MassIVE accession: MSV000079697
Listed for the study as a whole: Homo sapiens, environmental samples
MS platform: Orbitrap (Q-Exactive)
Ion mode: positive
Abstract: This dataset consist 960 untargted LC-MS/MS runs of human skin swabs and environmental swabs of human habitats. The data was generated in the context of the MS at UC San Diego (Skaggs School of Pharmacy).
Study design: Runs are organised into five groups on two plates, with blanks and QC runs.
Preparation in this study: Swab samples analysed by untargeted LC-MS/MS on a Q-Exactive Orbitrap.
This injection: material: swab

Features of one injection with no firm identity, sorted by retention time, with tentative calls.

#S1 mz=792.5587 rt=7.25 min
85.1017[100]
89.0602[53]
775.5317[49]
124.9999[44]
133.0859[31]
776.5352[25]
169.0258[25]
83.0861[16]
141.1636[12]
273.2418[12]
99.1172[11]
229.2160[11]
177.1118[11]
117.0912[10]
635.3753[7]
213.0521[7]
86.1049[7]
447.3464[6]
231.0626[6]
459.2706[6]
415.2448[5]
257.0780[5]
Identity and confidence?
Neutral losses: NH3 to 775.5317. Small ions: 141.1636 C10H21+, 117.0912 C6H13O2+, 99.1172 C7H15+, 89.0602 C4H9O2+, 85.1017 C6H13+, 83.0861 C6H11+. Often a marker: 89.0602 (polyethylene glycol unit); isomers are possible. No confident formula. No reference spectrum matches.

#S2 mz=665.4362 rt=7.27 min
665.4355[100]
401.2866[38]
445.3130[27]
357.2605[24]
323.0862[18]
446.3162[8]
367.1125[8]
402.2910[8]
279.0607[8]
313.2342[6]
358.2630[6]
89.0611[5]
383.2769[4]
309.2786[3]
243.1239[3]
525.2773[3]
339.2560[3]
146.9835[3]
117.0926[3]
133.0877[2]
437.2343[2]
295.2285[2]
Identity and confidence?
Ion C32H67NaO10P+, likely [M+Na]+ of C32H67O10P; structure open. Another ion of the same compound would help confirm this.
Peak formulas, by exact mass: 146.9835 C4H4O4P+; 243.1239 C12H19O5+; 279.0607 C8H17NaO7P+; 295.2285 C18H31O3+; 309.2786 C20H37O2+; 313.2342 C16H34NaO4+; 357.2605 C18H38NaO5+; 367.1125 C12H25NaO9P+; 383.2769 C20H40NaO5+; 401.2866 C20H42NaO6+; 445.3130 C22H46NaO7+; 665.4355 C32H67NaO10P+ (precursor)

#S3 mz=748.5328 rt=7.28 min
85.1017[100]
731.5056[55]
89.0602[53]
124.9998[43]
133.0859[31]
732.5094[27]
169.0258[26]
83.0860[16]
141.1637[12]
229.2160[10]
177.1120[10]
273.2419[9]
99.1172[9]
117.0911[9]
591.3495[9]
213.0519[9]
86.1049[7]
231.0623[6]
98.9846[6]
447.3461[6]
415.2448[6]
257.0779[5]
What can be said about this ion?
Likely CCCCCCCCCCOCCOCCOCCOCCOP(=O)(O)OCCOCCOCCOCCOCCCCCCCCCC or a close isomer (C36H75O12P, [M+NH4]+). Class: Organic phosphoric acids and derivatives.
Possible structures for C36H75O12P [M+NH4]+ (probability): 0.75 CCCCCCCCCCOCCOCCOCCOCCOP(=O)(O)OCCOCCOCCOCCOCCCCCCCCCC; 0.25 none of these
Peak formulas, by exact mass: 83.0860 C6H11+; 85.1017 C6H13+; 89.0602 C4H9O2+; 98.9846 H4O4P+; 99.1172 C7H15+; 117.0911 C6H13O2+; 124.9998 C2H6O4P+; 141.1637 C10H21+; 169.0258 C4H10O5P+; 213.0519 C6H14O6P+; 229.2160 C14H29O2+; 231.0623 C6H16O7P+; 257.0779 C8H18O7P+; 273.2419 C16H33O3+; 415.2448 C18H40O8P+; 591.3495 C26H56O12P+ (C10H23N lost); 731.5056 C36H76O12P+ (NH3 lost)

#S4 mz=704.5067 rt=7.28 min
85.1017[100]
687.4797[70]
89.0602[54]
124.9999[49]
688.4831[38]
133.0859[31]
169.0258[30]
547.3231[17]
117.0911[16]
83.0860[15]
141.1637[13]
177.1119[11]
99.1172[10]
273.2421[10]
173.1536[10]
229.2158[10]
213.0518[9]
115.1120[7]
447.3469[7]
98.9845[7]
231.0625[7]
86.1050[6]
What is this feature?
Neutral losses: NH3 to 687.4797. Small ions: 141.1637 C10H21+, 117.0911 C6H13O2+, 115.1120 C7H15O+, 99.1172 C7H15+, 89.0602 C4H9O2+, 85.1017 C6H13+, 83.0860 C6H11+. Often a marker: 89.0602 (polyethylene glycol unit); isomers are possible. Formula candidates: C39H71NNaO8+ (score 0.38, explains 93%). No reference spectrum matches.

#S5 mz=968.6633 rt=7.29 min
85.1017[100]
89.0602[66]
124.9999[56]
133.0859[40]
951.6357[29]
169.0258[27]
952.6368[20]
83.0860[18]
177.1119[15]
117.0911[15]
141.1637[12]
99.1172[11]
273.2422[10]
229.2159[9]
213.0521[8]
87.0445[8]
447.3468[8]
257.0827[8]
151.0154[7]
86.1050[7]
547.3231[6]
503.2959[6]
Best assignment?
Neutral losses: NH3 to 951.6357. Small ions: 141.1637 C10H21+, 117.0911 C6H13O2+, 99.1172 C7H15+, 89.0602 C4H9O2+, 87.0445 C4H7O2+, 85.1017 C6H13+, 83.0860 C6H11+. Often a marker: 89.0602 (polyethylene glycol unit); isomers are possible. No confident formula. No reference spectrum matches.

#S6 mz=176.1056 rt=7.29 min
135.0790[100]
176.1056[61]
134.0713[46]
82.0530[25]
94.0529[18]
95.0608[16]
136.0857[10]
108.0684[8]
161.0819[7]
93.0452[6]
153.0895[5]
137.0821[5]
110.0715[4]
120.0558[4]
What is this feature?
Small ions: 134.0713 C7H8N3+. No confident formula. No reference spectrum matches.

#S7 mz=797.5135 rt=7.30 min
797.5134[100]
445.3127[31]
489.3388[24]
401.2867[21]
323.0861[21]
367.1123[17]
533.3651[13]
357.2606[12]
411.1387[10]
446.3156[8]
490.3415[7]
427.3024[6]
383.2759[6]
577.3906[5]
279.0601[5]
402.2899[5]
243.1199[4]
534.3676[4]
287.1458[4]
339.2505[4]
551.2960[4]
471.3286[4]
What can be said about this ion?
No confident formula. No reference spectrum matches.

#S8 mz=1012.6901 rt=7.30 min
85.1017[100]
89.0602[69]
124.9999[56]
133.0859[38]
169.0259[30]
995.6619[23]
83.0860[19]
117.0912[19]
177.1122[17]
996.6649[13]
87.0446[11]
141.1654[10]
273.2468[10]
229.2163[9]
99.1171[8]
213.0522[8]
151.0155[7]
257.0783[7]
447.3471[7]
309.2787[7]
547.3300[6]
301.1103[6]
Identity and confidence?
Neutral losses: NH3 to 995.6619. Small ions: 117.0912 C6H13O2+, 99.1171 C7H15+, 89.0602 C4H9O2+, 87.0446 C4H7O2+, 85.1017 C6H13+, 83.0860 C6H11+. Often a marker: 89.0602 (polyethylene glycol unit); isomers are possible. No confident formula. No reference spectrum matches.

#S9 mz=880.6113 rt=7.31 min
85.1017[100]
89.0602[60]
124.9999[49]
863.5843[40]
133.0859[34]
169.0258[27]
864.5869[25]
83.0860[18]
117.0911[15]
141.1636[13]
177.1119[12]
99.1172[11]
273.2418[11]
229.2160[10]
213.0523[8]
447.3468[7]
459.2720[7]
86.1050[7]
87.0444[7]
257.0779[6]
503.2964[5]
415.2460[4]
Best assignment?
Neutral losses: NH3 to 863.5843. Small ions: 141.1636 C10H21+, 117.0911 C6H13O2+, 99.1172 C7H15+, 89.0602 C4H9O2+, 87.0444 C4H7O2+, 85.1017 C6H13+, 83.0860 C6H11+. Often a marker: 89.0602 (polyethylene glycol unit); isomers are possible. No confident formula. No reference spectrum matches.

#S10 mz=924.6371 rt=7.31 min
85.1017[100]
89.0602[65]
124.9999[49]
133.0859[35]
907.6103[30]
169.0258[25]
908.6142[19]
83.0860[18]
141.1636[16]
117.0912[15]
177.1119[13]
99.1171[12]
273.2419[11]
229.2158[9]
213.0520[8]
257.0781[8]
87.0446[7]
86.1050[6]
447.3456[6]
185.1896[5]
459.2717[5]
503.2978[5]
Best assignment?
Ion C44H95NO16P+, likely [M+NH4]+ of C44H91O16P; structure open. Class: Organic phosphoric acids and derivatives.
Possible structures for C44H91O16P [M+NH4]+ (probability): 0.20 CCCCCCCCCCOCCOCCOCCOCCOCCOCCOP(=O)(O)OCCOCCOCCOCCOCCOCCOCCCCCCCCCC; 0.03 CCCCCCCCCCOCCOCCOCCOCCOCCOCCOCCOCCOCCOCCOCCOCCOP(=O)(O)OCCCCCCCCCC (in silico); 0.77 none of these
Peak formulas, by exact mass: 83.0860 C6H11+; 85.1017 C6H13+; 87.0446 C4H7O2+; 89.0602 C4H9O2+; 99.1171 C7H15+; 117.0912 C6H13O2+; 124.9999 C2H6O4P+; 141.1636 C10H21+; 169.0258 C4H10O5P+; 185.1896 C12H25O+; 213.0520 C6H14O6P+; 229.2158 C14H29O2+; 257.0781 C8H18O7P+; 273.2419 C16H33O3+; 447.3456 C28H47O4+; 459.2717 C20H44O9P+; 503.2978 C22H48O10P+; 907.6103 C44H92O16P+ (NH3 lost)

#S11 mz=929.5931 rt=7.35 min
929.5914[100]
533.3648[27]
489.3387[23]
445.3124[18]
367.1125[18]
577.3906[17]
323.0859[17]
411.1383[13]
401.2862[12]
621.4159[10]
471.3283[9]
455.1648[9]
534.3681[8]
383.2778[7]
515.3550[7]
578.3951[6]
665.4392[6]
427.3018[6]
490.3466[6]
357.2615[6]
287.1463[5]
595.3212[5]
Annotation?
Ion C44H91NaO16P+, likely [M+Na]+ of C44H91O16P; structure open. Another ion of the same compound would help confirm this.
Peak formulas, by exact mass: 287.1463 C12H24NaO6+; 357.2615 C18H38NaO5+; 490.3466 C33H46O3+•; 515.3550 C26H52NaO8+; 533.3648 C26H54NaO9+; 577.3906 C28H58NaO10+; 595.3212 C26H53NaO11P+; 621.4159 C30H62NaO11+; 665.4392 C32H67NaO10P+; 929.5914 C44H91NaO16P+ (precursor)

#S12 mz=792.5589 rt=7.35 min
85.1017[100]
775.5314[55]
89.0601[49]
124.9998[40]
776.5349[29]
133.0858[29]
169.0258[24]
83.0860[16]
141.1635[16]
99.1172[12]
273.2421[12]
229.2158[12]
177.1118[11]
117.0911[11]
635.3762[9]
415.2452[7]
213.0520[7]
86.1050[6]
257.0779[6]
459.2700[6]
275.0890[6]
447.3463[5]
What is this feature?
Neutral losses: NH3 to 775.5314. Small ions: 141.1635 C10H21+, 117.0911 C6H13O2+, 99.1172 C7H15+, 89.0601 C4H9O2+, 85.1017 C6H13+, 83.0860 C6H11+. Often a marker: 89.0601 (polyethylene glycol unit); isomers are possible. No confident formula. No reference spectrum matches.

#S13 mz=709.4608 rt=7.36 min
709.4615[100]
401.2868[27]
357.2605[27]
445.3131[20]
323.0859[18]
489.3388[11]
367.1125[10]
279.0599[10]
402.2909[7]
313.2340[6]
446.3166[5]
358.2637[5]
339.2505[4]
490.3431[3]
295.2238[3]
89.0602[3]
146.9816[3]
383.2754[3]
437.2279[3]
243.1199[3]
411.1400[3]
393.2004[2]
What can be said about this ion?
Small ions: 89.0602 C4H9O2+. No confident formula. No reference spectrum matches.

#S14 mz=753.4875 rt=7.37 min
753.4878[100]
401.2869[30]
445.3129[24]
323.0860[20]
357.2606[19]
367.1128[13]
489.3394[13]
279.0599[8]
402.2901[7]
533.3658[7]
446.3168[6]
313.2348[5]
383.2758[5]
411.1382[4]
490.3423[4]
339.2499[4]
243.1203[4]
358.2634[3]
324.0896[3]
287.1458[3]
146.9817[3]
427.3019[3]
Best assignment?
Ion formula probably C36H75NaO12P+.
Possible structures for C36H75O12P [M+Na]+ (probability): 0.16 CCCCCCCCCCOCCOCCOCCOCCOP(=O)(O)OCCOCCOCCOCCOCCCCCCCCCC; 0.84 none of these
Peak formulas, by exact mass: 146.9817 C2H5NaO4P+; 243.1203 C10H20NaO5+; 279.0599 C8H17NaO7P+; 287.1458 C12H24NaO6+; 313.2348 C16H34NaO4+; 339.2499 C18H36NaO4+; 357.2606 C18H38NaO5+; 401.2869 C20H42NaO6+; 427.3019 C22H44NaO6+; 445.3129 C22H46NaO7+; 489.3394 C24H50NaO8+; 533.3658 C26H54NaO9+; 753.4878 C36H75NaO12P+ (precursor)

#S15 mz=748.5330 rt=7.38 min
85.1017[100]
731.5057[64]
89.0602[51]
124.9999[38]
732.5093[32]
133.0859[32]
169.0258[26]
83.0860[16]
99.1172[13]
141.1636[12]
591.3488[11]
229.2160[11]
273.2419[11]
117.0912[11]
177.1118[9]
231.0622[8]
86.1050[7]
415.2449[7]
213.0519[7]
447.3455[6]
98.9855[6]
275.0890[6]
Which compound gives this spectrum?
Likely CCCCCCCCCCOCCOCCOCCOCCOP(=O)(O)OCCOCCOCCOCCOCCCCCCCCCC or a close isomer (C36H75O12P, [M+NH4]+). Class: Organic phosphoric acids and derivatives.
Possible structures for C36H75O12P [M+NH4]+ (probability): 0.75 CCCCCCCCCCOCCOCCOCCOCCOP(=O)(O)OCCOCCOCCOCCOCCCCCCCCCC; 0.25 none of these
Peak formulas, by exact mass: 83.0860 C6H11+; 85.1017 C6H13+; 89.0602 C4H9O2+; 99.1172 C7H15+; 117.0912 C6H13O2+; 124.9999 C2H6O4P+; 141.1636 C10H21+; 169.0258 C4H10O5P+; 213.0519 C6H14O6P+; 229.2160 C14H29O2+; 231.0622 C6H16O7P+; 273.2419 C16H33O3+; 275.0890 C8H20O8P+; 415.2449 C18H40O8P+; 591.3488 C26H56O12P+ (C10H23N lost); 731.5057 C36H76O12P+ (NH3 lost)

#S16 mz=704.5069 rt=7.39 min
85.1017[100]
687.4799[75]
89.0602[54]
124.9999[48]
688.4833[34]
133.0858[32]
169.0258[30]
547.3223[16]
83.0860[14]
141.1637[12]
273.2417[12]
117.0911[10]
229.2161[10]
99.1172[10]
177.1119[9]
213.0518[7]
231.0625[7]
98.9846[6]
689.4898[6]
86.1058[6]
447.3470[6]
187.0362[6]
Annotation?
Neutral losses: NH3 to 687.4799. Small ions: 141.1637 C10H21+, 117.0911 C6H13O2+, 99.1172 C7H15+, 89.0602 C4H9O2+, 85.1017 C6H13+, 83.0860 C6H11+. Often a marker: 89.0602 (polyethylene glycol unit); isomers are possible. Formula candidates: C39H71NNaO8+ (score 0.41, explains 88%); C34H75NO11P+ (score 0.11, explains 88%). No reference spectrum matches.

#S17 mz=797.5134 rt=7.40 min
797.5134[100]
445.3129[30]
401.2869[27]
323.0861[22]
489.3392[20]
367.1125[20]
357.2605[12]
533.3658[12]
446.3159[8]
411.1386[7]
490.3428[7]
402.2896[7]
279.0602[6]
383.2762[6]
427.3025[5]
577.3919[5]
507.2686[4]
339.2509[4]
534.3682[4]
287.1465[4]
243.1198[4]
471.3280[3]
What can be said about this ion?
No confident formula. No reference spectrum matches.

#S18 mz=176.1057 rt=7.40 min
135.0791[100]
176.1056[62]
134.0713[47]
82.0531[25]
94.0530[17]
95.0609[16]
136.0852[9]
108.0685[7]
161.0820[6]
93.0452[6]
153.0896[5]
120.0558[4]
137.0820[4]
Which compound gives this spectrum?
Small ions: 134.0713 C7H8N3+. No confident formula. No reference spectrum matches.

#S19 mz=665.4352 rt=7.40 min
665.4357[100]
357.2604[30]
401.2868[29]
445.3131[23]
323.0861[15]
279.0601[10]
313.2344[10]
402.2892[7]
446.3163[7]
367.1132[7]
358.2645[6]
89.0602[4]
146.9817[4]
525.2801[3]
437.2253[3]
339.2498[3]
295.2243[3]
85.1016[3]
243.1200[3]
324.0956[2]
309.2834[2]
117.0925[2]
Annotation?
Ion formula probably C32H67NaO10P+. Another ion of the same compound would help confirm this.
Peak formulas, by exact mass: 85.1016 C6H13+; 89.0602 C4H9O2+; 146.9817 C2H5NaO4P+; 243.1200 C10H20NaO5+; 279.0601 C8H17NaO7P+; 295.2243 C16H32NaO3+; 313.2344 C16H34NaO4+; 339.2498 C18H36NaO4+; 357.2604 C18H38NaO5+; 367.1132 C12H25NaO9P+; 401.2868 C20H42NaO6+; 445.3131 C22H46NaO7+; 525.2801 C22H47NaO10P+ (C10H20 lost); 665.4357 C32H67NaO10P+ (precursor)

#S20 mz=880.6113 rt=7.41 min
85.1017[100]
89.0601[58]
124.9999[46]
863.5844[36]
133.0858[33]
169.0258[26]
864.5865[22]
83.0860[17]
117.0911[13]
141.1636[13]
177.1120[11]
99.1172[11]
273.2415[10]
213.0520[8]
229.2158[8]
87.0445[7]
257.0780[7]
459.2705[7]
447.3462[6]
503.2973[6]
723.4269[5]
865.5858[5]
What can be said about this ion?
Neutral losses: NH3 to 863.5844. Small ions: 141.1636 C10H21+, 117.0911 C6H13O2+, 99.1172 C7H15+, 89.0601 C4H9O2+, 87.0445 C4H7O2+, 85.1017 C6H13+, 83.0860 C6H11+. Often a marker: 89.0601 (polyethylene glycol unit); isomers are possible. No confident formula. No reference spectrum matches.

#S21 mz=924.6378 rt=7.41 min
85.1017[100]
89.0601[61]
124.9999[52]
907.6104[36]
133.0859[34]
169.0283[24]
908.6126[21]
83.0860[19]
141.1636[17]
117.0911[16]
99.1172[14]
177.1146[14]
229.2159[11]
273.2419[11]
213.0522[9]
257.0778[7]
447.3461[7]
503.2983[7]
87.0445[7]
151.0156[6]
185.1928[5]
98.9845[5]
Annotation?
Ion formula probably C44H95NO16P+. Class: Organic phosphoric acids and derivatives.
Peak formulas, by exact mass: 83.0860 C6H11+; 85.1017 C6H13+; 87.0445 C4H7O2+; 89.0601 C4H9O2+; 98.9845 H4O4P+; 99.1172 C7H15+; 117.0911 C6H13O2+; 124.9999 C2H6O4P+; 141.1636 C10H21+; 151.0156 C4H8O4P+; 213.0522 C6H14O6P+; 229.2159 C14H29O2+; 257.0778 C8H18O7P+; 273.2419 C16H33O3+; 447.3461 C28H47O4+; 907.6104 C44H92O16P+ (NH3 lost); 908.6126 C43H91NO16P+ (CH4 lost)

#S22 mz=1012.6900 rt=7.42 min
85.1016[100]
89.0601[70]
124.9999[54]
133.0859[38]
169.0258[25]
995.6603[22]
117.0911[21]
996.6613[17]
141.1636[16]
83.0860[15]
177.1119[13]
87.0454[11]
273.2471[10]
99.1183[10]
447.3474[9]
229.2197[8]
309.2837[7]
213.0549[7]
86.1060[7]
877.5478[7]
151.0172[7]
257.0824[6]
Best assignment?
Small ions: 141.1636 C10H21+, 117.0911 C6H13O2+, 89.0601 C4H9O2+, 85.1016 C6H13+, 83.0860 C6H11+. Often a marker: 89.0601 (polyethylene glycol unit); isomers are possible. No confident formula. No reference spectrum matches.
